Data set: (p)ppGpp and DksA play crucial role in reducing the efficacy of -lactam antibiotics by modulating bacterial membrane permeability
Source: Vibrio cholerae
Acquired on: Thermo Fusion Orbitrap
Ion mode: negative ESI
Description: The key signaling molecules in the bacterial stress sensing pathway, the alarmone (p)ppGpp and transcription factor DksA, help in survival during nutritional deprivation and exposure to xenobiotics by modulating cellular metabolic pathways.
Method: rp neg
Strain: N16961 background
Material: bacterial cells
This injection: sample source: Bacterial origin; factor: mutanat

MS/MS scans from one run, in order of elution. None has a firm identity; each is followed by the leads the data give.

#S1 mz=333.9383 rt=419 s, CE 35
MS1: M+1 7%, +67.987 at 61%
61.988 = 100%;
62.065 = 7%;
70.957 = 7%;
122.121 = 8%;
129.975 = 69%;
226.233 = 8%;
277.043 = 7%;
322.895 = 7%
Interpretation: Reads as salt cluster ion (C4NO7F6Na2-). A better scan would help confirm this.

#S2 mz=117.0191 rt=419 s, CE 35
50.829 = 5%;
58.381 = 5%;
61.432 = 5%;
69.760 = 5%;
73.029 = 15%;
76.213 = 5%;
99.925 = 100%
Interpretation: Composition C4H5O4-; not identified further. Some main peaks are unassigned, so the spectrum may be mixed. The spectrum may be mixed.

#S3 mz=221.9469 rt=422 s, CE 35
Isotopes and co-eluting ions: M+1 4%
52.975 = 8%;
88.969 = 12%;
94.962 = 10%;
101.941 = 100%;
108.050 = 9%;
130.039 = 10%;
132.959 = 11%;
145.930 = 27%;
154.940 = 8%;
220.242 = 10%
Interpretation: Likely inorganic or metal-containing ion.

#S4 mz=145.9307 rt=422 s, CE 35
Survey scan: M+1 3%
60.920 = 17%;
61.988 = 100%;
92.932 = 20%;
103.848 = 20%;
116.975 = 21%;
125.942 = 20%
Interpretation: Likely inorganic or metal-containing ion.

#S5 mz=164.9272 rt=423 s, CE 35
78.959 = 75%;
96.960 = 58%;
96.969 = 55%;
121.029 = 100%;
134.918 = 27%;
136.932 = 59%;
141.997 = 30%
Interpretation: Likely inorganic or metal-containing ion. The spectrum may be mixed.

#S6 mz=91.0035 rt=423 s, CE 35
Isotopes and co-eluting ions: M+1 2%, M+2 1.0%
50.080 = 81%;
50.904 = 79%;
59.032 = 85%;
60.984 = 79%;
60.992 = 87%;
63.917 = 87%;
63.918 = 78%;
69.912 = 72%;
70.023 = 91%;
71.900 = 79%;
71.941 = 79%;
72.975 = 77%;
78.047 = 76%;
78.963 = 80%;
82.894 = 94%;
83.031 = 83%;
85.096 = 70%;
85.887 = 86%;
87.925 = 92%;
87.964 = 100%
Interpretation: Likely inorganic or metal-containing ion.

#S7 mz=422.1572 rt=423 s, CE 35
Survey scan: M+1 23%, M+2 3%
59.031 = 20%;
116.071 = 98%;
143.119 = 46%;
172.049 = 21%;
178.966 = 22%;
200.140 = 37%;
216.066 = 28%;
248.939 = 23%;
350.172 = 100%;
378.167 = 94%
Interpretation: Precursor loses CO2 to 378.167.

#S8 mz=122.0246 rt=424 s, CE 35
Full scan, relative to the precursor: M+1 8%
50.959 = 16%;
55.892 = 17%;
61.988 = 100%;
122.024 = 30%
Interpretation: Tentative composition C6H4NO2-. A better scan would help confirm this. Some main peaks are unassigned, so the spectrum may be mixed.

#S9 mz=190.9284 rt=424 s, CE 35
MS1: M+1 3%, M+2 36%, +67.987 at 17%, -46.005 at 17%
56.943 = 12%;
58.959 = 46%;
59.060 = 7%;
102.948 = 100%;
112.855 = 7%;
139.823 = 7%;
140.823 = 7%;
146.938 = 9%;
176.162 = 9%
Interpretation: Likely inorganic or metal-containing ion.

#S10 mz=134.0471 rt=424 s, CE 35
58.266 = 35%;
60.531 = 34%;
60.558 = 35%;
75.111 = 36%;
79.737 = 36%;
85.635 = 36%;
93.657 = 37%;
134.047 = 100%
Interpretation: Tentative composition C5H4N5-. A better scan would help confirm this. Some main peaks are unassigned, so the spectrum may be mixed.

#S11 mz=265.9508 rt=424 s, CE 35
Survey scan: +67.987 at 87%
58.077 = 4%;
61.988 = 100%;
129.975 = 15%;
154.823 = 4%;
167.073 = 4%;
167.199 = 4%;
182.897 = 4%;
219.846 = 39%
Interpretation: Reads as salt cluster ion (C3H3NO9Na3-).

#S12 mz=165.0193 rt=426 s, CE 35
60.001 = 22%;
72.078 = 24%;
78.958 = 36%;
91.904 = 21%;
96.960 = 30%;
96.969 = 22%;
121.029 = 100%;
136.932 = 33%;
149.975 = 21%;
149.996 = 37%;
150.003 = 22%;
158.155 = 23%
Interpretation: Ion C8H5O4-, likely [M-H]- of C8H6O4; structure open. Some main peaks are unassigned, so the spectrum may be mixed. The spectrum may be mixed.

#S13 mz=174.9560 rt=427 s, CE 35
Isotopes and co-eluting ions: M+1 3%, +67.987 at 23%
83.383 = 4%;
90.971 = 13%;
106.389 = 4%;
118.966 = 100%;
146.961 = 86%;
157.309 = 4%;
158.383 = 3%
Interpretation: Reads as calcium adduct ion (CaC3H3O6-).

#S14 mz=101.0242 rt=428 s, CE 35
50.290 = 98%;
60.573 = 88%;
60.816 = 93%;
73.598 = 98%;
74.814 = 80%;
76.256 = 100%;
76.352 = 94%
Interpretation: Composition C4H5O3-; not identified further. A better scan would help confirm this. Some main peaks are unassigned, so the spectrum may be mixed. The spectrum may be mixed.

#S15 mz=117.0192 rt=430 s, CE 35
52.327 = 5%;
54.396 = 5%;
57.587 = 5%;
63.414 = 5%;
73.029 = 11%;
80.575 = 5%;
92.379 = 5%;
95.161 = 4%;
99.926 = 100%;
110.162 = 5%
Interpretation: Composition C4H5O4-; not identified further. Some main peaks are unassigned, so the spectrum may be mixed. The spectrum may be mixed.

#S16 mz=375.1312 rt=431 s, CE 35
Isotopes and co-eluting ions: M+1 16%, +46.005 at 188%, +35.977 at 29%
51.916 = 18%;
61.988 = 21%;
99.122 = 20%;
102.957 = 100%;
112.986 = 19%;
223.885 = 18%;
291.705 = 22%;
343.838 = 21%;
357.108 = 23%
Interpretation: Composition C17H19N4O6-; not identified further. This ion alone may not settle the call. Some main peaks are unassigned, so the spectrum may be mixed.
